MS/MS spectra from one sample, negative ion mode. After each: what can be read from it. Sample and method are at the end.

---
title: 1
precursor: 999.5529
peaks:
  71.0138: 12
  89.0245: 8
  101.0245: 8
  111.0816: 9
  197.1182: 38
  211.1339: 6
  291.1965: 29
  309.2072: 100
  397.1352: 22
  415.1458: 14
Low-mass fragments fit 111.0816 C7H11O-, 101.0245 C4H5O3-, 89.0245 C3H5O3-, 71.0138 C3H3O2-. CE 27.5.

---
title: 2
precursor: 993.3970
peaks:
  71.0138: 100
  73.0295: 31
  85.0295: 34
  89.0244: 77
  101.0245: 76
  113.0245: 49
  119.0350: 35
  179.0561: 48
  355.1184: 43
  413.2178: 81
Low-mass fragments fit 119.0350 C4H7O4-, 113.0245 C5H5O3-, 101.0245 C4H5O3-, 89.0244 C3H5O3-, 85.0295 C4H5O2-, 73.0295 C3H5O2-, 71.0138 C3H3O2-. Commonly read as 113.0245 (hexuronic acid or hexose fragment), 89.0244 (lactate), though other structures fit. CE 27.5.

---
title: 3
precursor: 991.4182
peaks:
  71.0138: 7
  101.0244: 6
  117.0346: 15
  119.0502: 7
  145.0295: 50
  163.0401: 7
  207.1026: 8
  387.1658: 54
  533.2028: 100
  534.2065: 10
Low-mass fragments fit 119.0502 C8H7O-, 101.0244 C4H5O3-, 71.0138 C3H3O2-. CE 27.5.

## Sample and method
Species named by the depositors: Perilla frutescens
MS platform: Q Exactive
Dataset: Reference metabolome of Perilla frutescens, several tissues, redundant spectra removed
